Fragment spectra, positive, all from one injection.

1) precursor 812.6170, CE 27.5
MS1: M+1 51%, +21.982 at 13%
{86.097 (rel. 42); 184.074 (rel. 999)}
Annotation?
C46H87NO8P+; most likely C46H86NO8P as [M+H]+. No structure assigned. Retention time: 12.6 min.
Peak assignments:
- 86.097 C5H12N+
- 184.074 C5H15NO4P+

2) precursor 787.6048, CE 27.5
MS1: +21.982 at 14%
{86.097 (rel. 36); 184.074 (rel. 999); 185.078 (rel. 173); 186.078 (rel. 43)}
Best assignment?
Ion formula C44H85NO8P+; adduct and structure open. Likely class: Glycerophospholipids. What was isolated is the M+1 isotope of that ion. Retention time: 12.6 min.

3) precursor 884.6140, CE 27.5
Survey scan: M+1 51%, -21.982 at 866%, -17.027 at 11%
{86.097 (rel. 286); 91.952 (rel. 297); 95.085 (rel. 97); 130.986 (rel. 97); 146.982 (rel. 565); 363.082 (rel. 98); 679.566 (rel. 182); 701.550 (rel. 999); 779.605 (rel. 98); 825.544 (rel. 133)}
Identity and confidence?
C50H88NNaO8P+; most likely C50H88NO8P as [M+Na]+. No structure assigned. Likely class: Glycerophospholipids. A better scan would help confirm this. Retention time: 12.6 min.
Peak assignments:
- 86.097 C5H12N+
- 95.085 C7H11+
- 146.982 C2H5NaO4P+
- 825.544 C47H79NaO8P+ (C3H9N lost)

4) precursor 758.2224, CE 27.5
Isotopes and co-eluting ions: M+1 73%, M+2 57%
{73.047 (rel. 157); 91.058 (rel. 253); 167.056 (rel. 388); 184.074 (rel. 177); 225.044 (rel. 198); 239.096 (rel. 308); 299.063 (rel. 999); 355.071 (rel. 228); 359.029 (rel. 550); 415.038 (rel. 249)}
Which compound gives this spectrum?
Reads as siloxane background ion. Retention time: 12.6 min.

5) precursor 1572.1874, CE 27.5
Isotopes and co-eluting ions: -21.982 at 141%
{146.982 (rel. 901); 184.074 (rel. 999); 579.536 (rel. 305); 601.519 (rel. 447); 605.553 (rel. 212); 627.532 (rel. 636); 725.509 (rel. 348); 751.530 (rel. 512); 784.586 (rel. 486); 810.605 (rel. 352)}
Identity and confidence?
Best ion formula, uncertain: C88H169N2O16P2+. This ion alone may not settle the call. Much of the strong signal is not assigned to this ion. Retention time: 12.6 min.

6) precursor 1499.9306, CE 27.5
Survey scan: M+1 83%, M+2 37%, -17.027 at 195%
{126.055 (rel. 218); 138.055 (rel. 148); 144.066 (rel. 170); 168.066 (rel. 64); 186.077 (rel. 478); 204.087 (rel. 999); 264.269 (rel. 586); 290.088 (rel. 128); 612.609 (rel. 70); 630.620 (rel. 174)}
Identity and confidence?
Best ion formula, uncertain: C73H135N4O27+. This ion alone may not settle the call. Retention time: 12.5 min.
Peak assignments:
- 126.055 C6H8NO2+
- 138.055 C7H8NO2+
- 144.066 C6H10NO3+
- 168.066 C8H10NO3+
- 186.077 C8H12NO4+
- 204.087 C8H14NO5+
- 264.269 C18H34N+
- 290.088 C11H16NO8+

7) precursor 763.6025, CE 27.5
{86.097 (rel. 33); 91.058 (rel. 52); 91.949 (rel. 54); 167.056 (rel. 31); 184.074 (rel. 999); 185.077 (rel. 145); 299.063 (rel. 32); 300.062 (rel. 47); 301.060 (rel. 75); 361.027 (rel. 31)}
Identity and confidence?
Probably PC 34:0, C42H84NO8P, as [M+H]+. What was isolated is the M+1 isotope of that ion. The spectrum may be mixed. Retention time: 12.5 min.

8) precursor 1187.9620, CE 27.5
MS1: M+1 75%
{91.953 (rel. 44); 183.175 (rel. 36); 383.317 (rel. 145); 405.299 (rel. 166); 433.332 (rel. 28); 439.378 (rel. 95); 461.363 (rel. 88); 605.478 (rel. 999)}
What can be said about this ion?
Best ion formula, uncertain: C70H132NaO12+. Much of the strong signal is not assigned to this ion. Retention time: 12.6 min.

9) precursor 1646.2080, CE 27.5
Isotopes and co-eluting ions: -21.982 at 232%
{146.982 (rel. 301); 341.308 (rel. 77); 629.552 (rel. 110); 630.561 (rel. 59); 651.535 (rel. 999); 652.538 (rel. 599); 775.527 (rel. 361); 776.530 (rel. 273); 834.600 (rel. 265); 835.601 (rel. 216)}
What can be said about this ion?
Best ion formula, uncertain: C92H172N2NaO16P2+. This ion alone may not settle the call. Much of the strong signal is not assigned to this ion. Retention time: 12.6 min.

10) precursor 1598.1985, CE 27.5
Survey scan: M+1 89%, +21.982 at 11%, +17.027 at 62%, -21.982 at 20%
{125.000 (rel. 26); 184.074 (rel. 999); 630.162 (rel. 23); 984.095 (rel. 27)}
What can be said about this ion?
Probably PC 36:1, C44H86NO8P, as [2M+Na]+. This ion alone may not settle the call. Retention time: 12.5 min.

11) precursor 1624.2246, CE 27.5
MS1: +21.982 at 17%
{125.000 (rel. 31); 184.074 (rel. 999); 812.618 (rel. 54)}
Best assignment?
Probably PC 38:3, C46H86NO8P, as [2M+H]+. This ion alone may not settle the call. Retention time: 12.5 min.
Peak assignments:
- 184.074 C5H15NO4P+

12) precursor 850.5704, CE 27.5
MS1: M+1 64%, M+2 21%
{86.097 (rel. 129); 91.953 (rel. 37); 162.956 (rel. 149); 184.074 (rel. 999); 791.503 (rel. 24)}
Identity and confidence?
Probably PC 38:3, C46H86NO8P, as [M+K]+. This ion alone may not settle the call. Retention time: 12.5 min.
Peak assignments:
- 86.097 C5H12N+
- 162.956 C2H5KO4P+

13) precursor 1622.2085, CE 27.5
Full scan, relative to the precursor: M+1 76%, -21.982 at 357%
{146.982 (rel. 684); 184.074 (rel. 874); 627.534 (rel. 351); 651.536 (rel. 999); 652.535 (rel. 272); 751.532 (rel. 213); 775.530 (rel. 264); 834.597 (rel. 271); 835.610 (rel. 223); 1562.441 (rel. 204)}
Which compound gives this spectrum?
Ion formula C90H172N2NaO16P2+; adduct and structure open. This ion alone may not settle the call. Much of the strong signal is not assigned to this ion. Retention time: 12.5 min.

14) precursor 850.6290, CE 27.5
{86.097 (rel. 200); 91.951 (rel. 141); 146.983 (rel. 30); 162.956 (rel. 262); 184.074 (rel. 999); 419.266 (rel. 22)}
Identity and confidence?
Best ion formula, uncertain: C49H89NO8P+. The spectrum may be mixed. Retention time: 12.6 min.
Peak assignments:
- 86.097 C5H12N+
- 184.074 C5H15NO4P+

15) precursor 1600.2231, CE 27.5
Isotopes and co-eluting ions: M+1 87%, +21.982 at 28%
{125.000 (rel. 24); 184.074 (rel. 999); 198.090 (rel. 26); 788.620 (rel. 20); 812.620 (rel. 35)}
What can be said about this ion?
Best ion formula, uncertain: C90H173N2O16P2+. Retention time: 12.5 min.
Peak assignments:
- 184.074 C5H15NO4P+

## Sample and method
Source: Mus musculus
Mass spectrometer: Thermo Q Exactive Orbitrap
Treatment: vehicle
Medium: linoleic acid-enriched diet
Material: blood plasma
Sample: sample source: Plasma; chromatography: Reversed phase; Thermo Acclaim C30 (150 x 2.1mm,3um); diet: LA
Data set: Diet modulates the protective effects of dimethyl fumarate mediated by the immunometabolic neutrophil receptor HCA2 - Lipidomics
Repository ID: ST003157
